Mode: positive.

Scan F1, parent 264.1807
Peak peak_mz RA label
1 55.0213 18
2 59.0516 17
3 113.0602 100 C6H9O2+
4 117.0899 7
5 131.0712 8 C6H11O3+
6 139.0751 12 C8H11O2+
7 157.0851 10
8 229.1417 9
9 247.1537 92 C12H23O5+ loss of NH3
10 264.1802 22 C12H26NO5+ (precursor)
ID: Ion C12H26NO5+, likely [M+NH4]+ of C12H22O5; structure open. (p = 0.74). Retention time: 30 s.

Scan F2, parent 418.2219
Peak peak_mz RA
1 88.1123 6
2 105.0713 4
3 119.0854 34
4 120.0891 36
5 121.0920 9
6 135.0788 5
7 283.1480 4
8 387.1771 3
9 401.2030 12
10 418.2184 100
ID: Small ions: 119.0854 C9H11+, 88.1123 C5H14N+. Formula: undetermined. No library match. Retention time: 32 s.

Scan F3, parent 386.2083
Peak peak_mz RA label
1 83.0505 7
2 133.0658 2
3 175.0158 5 C6H8O4P+
4 227.0458 3
5 257.0580 10 C11H14O5P+
6 313.1209 97 C15H22O5P+ loss of C4H11N
7 369.1838 100 C19H30O5P+ loss of NH3
8 386.2110 22 C19H33NO5P+ (precursor)
ID: Tentative composition C19H33NO5P+. (p = 0.57). Retention time: 47 s.

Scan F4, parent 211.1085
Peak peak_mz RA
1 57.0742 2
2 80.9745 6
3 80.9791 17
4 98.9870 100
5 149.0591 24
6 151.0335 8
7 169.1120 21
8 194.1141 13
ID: Ion formula C8H20O4P+; adduct and structure open. A better scan would help confirm this. Some main peaks are unassigned, so the spectrum may be mixed. Retention time: 70 s.

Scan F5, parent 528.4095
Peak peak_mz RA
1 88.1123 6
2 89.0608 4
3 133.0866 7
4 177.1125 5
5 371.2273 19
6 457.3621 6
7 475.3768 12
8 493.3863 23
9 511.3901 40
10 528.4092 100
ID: Tentative composition C26H58NO9+. Retention time: 65 s.

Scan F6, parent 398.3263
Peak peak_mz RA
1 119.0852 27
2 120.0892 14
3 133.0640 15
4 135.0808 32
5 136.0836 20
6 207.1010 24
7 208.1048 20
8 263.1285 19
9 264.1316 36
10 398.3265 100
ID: Tentative composition C23H44NO4+. Retention time: 68 s.

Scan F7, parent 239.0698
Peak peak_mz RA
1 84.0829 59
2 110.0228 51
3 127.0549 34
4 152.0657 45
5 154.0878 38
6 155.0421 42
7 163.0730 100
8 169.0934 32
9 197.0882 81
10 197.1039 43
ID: Small ions: 127.0549 C10H7+. Formula: undetermined. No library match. Retention time: 57 s.

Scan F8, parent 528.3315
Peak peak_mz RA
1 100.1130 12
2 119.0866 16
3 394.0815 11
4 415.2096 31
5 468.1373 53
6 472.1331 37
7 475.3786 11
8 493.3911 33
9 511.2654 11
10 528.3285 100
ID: Small ions: 119.0866 C9H11+, 100.1130 C6H14N+. Formula: undetermined. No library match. Retention time: 51 s.

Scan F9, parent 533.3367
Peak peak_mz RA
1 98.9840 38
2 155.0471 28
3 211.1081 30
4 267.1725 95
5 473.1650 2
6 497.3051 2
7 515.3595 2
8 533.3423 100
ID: Possibly a dimer of the ion at 267.1725. Tentative formulas, best first: C26H50N2O7P+ (score 0.08, explains 86%). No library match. Retention time: 67 s.

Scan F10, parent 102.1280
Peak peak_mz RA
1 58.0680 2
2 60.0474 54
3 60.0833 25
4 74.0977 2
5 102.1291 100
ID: Tentative composition C6H16N+. Retention time: 65 s.

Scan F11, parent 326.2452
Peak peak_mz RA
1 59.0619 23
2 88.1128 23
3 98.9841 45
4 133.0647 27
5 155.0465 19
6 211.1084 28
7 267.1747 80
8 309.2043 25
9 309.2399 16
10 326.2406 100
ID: Small ions: 88.1128 C5H14N+. Formula: undetermined. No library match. Retention time: 68 s.

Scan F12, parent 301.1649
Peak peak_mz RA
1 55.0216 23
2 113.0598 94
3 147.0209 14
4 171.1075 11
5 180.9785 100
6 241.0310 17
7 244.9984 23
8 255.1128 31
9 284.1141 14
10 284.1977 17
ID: Tentative composition C15H25O6+. Retention time: 35 s.

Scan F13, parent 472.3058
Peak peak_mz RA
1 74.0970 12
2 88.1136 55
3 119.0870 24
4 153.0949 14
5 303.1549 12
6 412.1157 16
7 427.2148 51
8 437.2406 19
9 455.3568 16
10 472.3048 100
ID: Small ions: 74.0970 C4H12N+. Formula: undetermined. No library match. Retention time: 59 s.

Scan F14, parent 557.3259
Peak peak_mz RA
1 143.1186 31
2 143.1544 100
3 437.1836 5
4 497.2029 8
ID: Small ions: 143.1544 C8H19N2+, 143.1186 C7H15N2O+. Formula: undetermined. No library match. Retention time: 36 s.

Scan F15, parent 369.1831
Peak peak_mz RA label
1 83.0508 8
2 175.0142 8
3 227.0410 2
4 227.0528 3
5 257.0570 13 C13H9N2O4+
6 283.1088 2
7 313.1188 100 C17H17N2O4+ loss of C4H8
8 369.1832 60 C21H25N2O4+ (precursor)
ID: Tentative composition C21H25N2O4+. (p = 0.73). Retention time: 47 s.

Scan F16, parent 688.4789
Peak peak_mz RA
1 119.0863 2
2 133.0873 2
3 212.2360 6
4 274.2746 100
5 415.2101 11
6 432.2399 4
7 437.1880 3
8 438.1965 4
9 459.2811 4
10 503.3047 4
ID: Tentative formulas, best first: C40H66NO8+ (score 0.48, explains 67%). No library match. Retention time: 46 s.

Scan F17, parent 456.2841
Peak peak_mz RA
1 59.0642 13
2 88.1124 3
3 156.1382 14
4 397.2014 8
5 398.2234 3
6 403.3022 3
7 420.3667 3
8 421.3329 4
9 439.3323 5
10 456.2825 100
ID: Small ions: 88.1124 C5H14N+. Formula: undetermined. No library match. Retention time: 72 s.

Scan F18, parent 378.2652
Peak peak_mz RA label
1 100.1123 42 C6H14N+
2 111.0067 11 C5H3O3+
3 129.0173 57 C5H5O4+
4 139.0039 13
5 185.0815 80 C9H13O4+
6 257.9655 7
7 259.1551 73
8 287.1518 10
9 361.2240 100
10 378.2636 66 C22H36NO4+ (precursor)
ID: Ion C22H36NO4+, likely [M+H]+ of C22H35NO4; structure open. A better scan would help confirm this. (p = 0.78). Retention time: 68 s.
Structure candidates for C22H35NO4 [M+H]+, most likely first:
CCCCCCCCOC(=O)c1ccccc1C(=O)OCCN(CC)CC, p=0.12
other, p=0.88

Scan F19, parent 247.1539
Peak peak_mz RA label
1 55.0209 32
2 59.0539 17
3 113.0609 100 C6H9O2+
4 133.0639 19 C9H9O+
5 139.0776 8
6 157.0855 9 C8H13O3+ loss of C4H10O2
7 187.1393 11
8 212.1692 9
9 230.1397 8
10 247.1559 64 C12H23O5+ (precursor)
ID: Ion C12H23O5+, likely [M+H]+ of C12H22O5; structure open. (p = 0.88). Retention time: 29 s.

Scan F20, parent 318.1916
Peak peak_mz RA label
1 55.0216 18
2 113.0610 100 C6H9O2+
3 301.1644 31 C15H25O6+ loss of NH3
4 318.1915 32 C15H28NO6+ (precursor)
ID: Tentative composition C15H28NO6+. Another ion of the same compound would help confirm this. (p = 0.56). Retention time: 35 s.

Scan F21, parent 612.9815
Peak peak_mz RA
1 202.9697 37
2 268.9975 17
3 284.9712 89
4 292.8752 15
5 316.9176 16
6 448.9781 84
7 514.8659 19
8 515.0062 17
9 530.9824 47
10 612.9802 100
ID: Likely inorganic or metal-containing ion. (p = 0.80). Retention time: 23 s.

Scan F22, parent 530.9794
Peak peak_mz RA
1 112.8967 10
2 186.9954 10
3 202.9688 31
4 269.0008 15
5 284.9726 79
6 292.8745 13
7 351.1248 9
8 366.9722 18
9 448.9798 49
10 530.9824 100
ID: Likely inorganic or metal-containing ion. (p = 0.80). Retention time: 23 s.

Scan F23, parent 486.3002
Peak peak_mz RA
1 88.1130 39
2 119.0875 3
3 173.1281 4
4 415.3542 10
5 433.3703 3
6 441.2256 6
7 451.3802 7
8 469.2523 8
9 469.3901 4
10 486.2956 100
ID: Small ions: 88.1130 C5H14N+. Formula: undetermined. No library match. Retention time: 59 s.

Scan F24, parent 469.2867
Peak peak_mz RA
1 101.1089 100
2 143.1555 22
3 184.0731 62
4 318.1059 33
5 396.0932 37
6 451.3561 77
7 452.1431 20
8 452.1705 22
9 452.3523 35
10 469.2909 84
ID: Small ions: 143.1555 C8H19N2+. Formula: undetermined. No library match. Retention time: 51 s.

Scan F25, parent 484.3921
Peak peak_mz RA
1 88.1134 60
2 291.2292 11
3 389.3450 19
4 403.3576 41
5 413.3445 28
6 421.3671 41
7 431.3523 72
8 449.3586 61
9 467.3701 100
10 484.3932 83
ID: Mass differences fit H2O + NH3 to 449.3586. Small ions: 88.1134 C5H14N+. Formula: undetermined. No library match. Retention time: 72 s.

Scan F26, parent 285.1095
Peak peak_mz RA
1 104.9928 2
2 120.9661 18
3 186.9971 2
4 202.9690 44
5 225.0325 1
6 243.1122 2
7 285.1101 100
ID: Tentative composition C15H18NaO4+. Another ion of the same compound would help confirm this. Retention time: 24 s.

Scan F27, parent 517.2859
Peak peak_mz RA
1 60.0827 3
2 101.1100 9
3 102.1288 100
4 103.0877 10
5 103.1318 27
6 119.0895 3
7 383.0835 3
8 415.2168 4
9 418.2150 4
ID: Small ions: 103.0877 C4H11N2O+, 102.1288 C6H16N+. Formula: undetermined. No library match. Retention time: 33 s.

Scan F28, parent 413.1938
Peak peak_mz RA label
1 105.0726 8
2 119.0867 7 C9H11+
3 129.0567 8
4 133.0657 98 C9H9O+
5 151.0735 6
6 157.1005 5 C12H13+
7 263.1289 26 C15H19O4+
8 279.1218 79 C15H19O5+
9 395.1886 17 C24H27O5+ loss of H2O
10 413.1991 100 C24H29O6+ (precursor)
ID: Ion C24H29O6+, likely [M+H]+ of C24H28O6; structure open. (p = 0.89). Retention time: 48 s.

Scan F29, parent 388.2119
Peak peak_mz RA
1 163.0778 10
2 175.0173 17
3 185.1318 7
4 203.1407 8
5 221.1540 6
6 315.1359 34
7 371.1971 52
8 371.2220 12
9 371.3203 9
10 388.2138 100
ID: Mass differences fit C8H13NO5 to 185.1318. Formula: undetermined. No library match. Retention time: 58 s.

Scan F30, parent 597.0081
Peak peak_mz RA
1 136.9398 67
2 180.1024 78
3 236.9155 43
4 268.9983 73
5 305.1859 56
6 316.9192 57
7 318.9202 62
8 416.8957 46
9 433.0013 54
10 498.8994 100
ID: Likely inorganic or metal-containing ion. (p = 0.80). Retention time: 23 s.

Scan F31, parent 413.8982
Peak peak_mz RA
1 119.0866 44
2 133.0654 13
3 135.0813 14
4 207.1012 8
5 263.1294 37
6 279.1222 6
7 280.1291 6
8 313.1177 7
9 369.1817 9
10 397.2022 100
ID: Small ions: 135.0813 C9H11O+, 119.0866 C9H11+. Formula: undetermined. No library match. Retention time: 46 s.

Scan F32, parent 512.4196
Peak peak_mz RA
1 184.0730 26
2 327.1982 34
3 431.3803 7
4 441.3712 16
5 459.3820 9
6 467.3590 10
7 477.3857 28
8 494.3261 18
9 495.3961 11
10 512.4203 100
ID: Mass differences fit NH3 to 495.3961, H2O + NH3 to 477.3857. Formula: undetermined. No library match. Retention time: 72 s.

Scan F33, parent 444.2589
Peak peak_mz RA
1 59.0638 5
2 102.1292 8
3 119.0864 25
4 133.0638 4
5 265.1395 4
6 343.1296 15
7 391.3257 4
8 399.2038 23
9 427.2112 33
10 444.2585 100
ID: Mass differences fit C2H7N to 399.2038. Small ions: 119.0864 C9H11+. Formula: undetermined. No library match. Retention time: 58 s.

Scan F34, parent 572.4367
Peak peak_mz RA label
1 89.0618 4
2 133.0857 4 C6H13O3+
3 177.1116 3 C8H17O4+
4 229.2147 3
5 415.2558 20 C18H39O10+
6 537.2827 2
7 537.4241 4
8 555.4034 14
9 555.4387 2
10 572.4360 100 C28H62NO10+ (precursor)
ID: Tentatively CCCCCCCCCCOCCOCCOCCOCCOCCOCCOCCOCCOCCO or a related isomer (C28H58O10, [M+NH4]+). A better scan would help confirm this. (p = 0.53). Retention time: 62 s.
Structure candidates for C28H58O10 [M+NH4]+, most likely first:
CCCCCCCCCCOCCOCCOCCOCCOCCOCCOCCOCCOCCO, p=0.53
other, p=0.47

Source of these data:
Sample origin: Homo sapiens
Method: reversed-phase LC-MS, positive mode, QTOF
Treatment: peak exercise
Material: plasma
Clinical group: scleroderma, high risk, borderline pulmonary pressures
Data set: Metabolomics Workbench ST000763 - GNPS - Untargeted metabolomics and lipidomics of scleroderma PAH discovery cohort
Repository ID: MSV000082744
